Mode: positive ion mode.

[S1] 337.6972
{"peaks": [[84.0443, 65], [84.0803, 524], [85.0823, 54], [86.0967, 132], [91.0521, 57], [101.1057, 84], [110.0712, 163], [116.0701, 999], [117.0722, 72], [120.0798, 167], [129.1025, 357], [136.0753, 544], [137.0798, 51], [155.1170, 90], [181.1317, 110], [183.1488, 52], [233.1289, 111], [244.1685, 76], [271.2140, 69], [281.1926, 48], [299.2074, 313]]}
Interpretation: Fragments with one fitting formula: 129.1025 C6H13N2O+, 116.0701 C5H10NO2+, 86.0967 C5H12N+, 84.0803 C5H10N+, 84.0443 C4H6NO+. Retention time: 2.3 min.

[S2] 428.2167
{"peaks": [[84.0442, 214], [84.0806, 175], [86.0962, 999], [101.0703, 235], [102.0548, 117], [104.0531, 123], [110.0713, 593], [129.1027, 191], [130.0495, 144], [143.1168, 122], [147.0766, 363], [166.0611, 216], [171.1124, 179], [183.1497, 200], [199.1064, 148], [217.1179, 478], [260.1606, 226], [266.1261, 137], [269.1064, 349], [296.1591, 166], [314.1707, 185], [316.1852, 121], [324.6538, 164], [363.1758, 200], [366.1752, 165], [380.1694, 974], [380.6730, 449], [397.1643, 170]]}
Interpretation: Ranked ion formulas (unconfirmed): C23H30N3O5+, score 0.25. Fragments with one fitting formula: 130.0495 C5H8NO3+, 129.1027 C6H13N2O+, 102.0548 C4H8NO2+, 101.0703 C4H9N2O+, 86.0962 C5H12N+, 84.0806 C5H10N+, 84.0442 C4H6NO+. Retention time: 2.3 min.

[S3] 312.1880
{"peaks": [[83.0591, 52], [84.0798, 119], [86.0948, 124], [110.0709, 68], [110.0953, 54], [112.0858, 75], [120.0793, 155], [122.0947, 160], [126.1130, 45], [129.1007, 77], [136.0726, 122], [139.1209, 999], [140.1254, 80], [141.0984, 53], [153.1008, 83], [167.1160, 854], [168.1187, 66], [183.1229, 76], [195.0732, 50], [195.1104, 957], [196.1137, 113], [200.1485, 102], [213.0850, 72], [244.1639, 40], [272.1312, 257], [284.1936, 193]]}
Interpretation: Neutral losses: CO to 284.1936. Fragments with one fitting formula: 84.0798 C5H10N+. Retention time: 2.3 min.

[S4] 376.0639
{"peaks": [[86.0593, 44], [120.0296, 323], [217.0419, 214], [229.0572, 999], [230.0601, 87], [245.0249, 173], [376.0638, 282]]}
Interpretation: Ranked ion formulas (unconfirmed): C13H18N3O6S2+, score 0.09. Retention time: 2.6 min.

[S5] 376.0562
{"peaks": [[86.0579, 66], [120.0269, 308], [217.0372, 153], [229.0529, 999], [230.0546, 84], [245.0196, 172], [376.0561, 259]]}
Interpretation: Not annotated. Retention time: 2.6 min.

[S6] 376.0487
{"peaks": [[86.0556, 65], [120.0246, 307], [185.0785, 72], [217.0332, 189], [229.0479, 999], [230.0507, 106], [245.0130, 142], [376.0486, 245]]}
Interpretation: No confident match or formula. Retention time: 2.6 min.

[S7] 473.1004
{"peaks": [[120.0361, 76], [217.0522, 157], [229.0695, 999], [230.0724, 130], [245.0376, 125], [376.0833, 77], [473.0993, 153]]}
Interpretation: Ranked ion formulas (unconfirmed): C22H21N2O8S+, score 0.11. Retention time: 2.6 min.

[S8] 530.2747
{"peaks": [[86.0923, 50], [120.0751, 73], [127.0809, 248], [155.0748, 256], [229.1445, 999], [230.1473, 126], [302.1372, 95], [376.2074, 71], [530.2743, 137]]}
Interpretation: Unassigned. Retention time: 2.7 min.

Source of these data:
Species named by the depositors: Homo sapiens
Mass spectrometer: maXis
Sample metadata: method: C18 reverse phase, positive ESI, maXis Impact HD; setting: aerobic; material: culture supernatant; medium: tryptic soy broth; extract: SPE, 100% methanol elution; strain: Staphylococcus lugdunensis M23590
Project: HMP cultures full set
Keywords: bacteria, cultures, gut
Accession: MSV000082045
